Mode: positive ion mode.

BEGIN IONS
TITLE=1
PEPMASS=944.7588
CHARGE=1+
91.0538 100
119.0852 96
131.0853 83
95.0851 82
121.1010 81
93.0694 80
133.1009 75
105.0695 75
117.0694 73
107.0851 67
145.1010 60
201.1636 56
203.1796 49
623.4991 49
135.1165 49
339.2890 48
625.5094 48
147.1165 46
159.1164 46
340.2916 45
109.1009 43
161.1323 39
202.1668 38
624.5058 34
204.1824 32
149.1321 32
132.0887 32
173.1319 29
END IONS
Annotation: Best ion formula, uncertain: C61H100NO6+. Elutes at 26.4 min.

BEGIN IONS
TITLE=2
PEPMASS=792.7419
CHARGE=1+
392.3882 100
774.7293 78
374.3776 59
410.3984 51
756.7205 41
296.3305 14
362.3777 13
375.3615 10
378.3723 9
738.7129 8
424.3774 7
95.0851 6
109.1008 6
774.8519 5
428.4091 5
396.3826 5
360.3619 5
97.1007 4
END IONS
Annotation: A weak lead: Cer 50:2;O4, C50H97NO5, [M+H]+. Estimated probability 0.69. Elutes at 26.1 min.
Annotated peaks: 95.0851 C7H11+; 97.1007 C7H13+; 109.1008 C8H13+; 296.3305 C20H42N+; 360.3619 C25H46N+; 362.3777 C25H48N+; 374.3776 C26H48N+; 375.3615 C26H47O+; 378.3723 C25H48NO+; 392.3882 C26H50NO+; 396.3826 C25H50NO2+; 410.3984 C26H52NO2+; 424.3774 C26H50NO3+; 428.4091 C26H54NO3+; 738.7129 C50H92NO2+ (3 H2O lost); 756.7205 C50H94NO3+ (2 H2O lost); 774.7293 C50H96NO4+ (H2O lost)

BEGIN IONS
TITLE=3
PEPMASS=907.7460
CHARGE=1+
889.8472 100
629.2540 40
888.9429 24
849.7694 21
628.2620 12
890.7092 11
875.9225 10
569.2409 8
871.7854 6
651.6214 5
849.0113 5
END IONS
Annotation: Best ion formula, uncertain: C57H99N2O6+. Another ion of the same compound would help confirm this. Much of the strong signal is not assigned to this ion. Elutes at 26.3 min.

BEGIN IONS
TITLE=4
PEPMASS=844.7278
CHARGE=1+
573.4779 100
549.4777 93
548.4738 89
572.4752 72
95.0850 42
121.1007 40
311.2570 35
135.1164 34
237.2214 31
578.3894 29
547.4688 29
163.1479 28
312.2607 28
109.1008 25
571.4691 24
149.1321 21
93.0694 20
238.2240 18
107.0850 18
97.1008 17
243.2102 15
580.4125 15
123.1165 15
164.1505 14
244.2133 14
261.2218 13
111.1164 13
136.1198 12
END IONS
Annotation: Best ion formula, uncertain: C53H96NO6+. The selected precursor is its M+2 isotope peak. Elutes at 26.5 min.

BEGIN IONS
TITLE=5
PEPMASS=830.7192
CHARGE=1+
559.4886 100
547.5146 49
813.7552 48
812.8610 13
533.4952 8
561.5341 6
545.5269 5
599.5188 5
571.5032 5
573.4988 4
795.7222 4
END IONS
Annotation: Best ion formula, uncertain: C52H96NO6+. Elutes at 26.6 min.

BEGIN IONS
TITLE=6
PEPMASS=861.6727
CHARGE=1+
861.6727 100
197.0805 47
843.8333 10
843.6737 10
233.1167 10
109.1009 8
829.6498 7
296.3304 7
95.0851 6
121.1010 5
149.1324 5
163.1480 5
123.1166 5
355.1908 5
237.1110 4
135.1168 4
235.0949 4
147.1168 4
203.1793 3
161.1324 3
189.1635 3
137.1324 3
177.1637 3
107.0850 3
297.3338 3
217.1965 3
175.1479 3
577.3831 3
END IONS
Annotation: Mass differences fit CH4O to 829.6498. Low-mass fragments fit 163.1480 C12H19+, 161.1324 C12H17+, 149.1324 C11H17+, 147.1168 C11H15+, 137.1324 C10H17+, 135.1168 C10H15+, 123.1166 C9H15+, 121.1010 C9H13+, 109.1009 C8H13+, 107.0850 C8H11+, 95.0851 C7H11+. No formula scored well. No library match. Elutes at 26.1 min.

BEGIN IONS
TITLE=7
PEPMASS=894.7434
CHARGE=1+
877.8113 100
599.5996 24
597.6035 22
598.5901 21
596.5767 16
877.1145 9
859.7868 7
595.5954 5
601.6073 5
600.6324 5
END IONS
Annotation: Best ion formula, uncertain: C57H98NO6+. The selected precursor is its M+2 isotope peak. Elutes at 26.2 min.

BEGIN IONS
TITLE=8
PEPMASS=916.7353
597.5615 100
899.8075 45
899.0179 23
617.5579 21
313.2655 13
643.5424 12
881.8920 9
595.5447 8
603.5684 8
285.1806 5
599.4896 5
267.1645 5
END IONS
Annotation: Best ion formula, uncertain: C59H98NO6+. Estimated probability 0.68. Elutes at 26.5 min.
Annotated peaks: 595.5447 C41H71O2+; 597.5615 C41H73O2+; 603.5684 C40H75O3+; 643.5424 C45H71O2+

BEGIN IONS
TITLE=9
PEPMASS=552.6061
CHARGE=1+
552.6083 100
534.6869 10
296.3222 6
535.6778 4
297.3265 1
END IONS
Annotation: Best ion formula, uncertain: C37H78NO+. A better scan would help confirm this. Elutes at 26.1 min.

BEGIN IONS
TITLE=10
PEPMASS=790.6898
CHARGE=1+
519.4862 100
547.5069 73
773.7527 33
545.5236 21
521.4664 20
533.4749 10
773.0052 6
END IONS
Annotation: Composition C49H92NO6+; not identified further. A better scan would help confirm this. Elutes at 26.4 min.

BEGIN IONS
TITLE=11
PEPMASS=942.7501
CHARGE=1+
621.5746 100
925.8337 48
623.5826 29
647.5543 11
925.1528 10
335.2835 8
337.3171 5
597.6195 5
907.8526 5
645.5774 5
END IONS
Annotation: Best ion formula, uncertain: C61H100NO6+. A better scan would help confirm this. Elutes at 26.3 min.

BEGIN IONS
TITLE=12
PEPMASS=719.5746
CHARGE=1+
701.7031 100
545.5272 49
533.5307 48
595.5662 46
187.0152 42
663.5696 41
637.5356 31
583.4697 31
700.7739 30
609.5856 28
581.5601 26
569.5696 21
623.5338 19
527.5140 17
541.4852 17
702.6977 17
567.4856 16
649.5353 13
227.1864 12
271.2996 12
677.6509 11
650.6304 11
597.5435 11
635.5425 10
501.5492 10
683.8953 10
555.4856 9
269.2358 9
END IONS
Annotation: Composition C51H75O2+; not identified further. A better scan would help confirm this. Elutes at 26.4 min.

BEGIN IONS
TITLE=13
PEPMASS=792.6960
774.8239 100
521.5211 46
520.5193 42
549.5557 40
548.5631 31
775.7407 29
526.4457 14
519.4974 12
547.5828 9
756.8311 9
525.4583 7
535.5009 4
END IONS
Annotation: Best ion formula, uncertain: C49H92NO6+. The selected precursor is its M+2 isotope peak. Elutes at 26.3 min.

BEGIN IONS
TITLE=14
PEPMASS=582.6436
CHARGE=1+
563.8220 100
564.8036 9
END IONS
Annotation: Likely inorganic or metal-containing ion. A better scan would help confirm this. Estimated probability 0.78. Elutes at 26.6 min.

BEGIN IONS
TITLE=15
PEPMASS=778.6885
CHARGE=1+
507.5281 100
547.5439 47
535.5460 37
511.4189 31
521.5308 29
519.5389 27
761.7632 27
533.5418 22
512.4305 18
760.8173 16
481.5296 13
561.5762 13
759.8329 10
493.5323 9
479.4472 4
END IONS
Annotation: Best ion formula, uncertain: C48H92NO6+. Elutes at 26.5 min.

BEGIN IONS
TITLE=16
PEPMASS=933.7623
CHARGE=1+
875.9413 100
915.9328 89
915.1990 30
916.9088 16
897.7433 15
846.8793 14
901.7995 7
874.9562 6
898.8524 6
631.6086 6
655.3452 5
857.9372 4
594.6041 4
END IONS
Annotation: Best ion formula, uncertain: C59H101N2O6+. Another ion of the same compound would help confirm this. Much of the strong signal is not assigned to this ion. Elutes at 26.2 min.

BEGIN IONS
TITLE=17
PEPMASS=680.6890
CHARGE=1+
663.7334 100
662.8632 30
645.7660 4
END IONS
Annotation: Composition C44H90NO3+; not identified further. A better scan would help confirm this. Much of the strong signal is not assigned to this ion. Elutes at 26.2 min.

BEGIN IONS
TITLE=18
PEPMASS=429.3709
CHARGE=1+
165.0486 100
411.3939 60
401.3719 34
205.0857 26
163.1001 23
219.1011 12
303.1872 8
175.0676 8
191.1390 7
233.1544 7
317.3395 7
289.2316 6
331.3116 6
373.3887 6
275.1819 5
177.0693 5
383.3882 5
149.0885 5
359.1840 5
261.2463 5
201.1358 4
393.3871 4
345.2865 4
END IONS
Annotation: Composition C29H49O2+; not identified further. A better scan would help confirm this. Much of the strong signal is not assigned to this ion. Elutes at 26.6 min.

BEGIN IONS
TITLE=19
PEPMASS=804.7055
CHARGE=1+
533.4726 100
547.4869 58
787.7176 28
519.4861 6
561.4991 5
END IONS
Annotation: Composition C50H94NO6+; not identified further. A better scan would help confirm this. Elutes at 26.5 min.

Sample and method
Source given for the study: soil microbial community
Acquired on: LTQ Orbitrap Velos Pro
Method: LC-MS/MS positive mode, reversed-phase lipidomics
Material: arid grassland soil
Time: 10 min after wet-up
Treatment: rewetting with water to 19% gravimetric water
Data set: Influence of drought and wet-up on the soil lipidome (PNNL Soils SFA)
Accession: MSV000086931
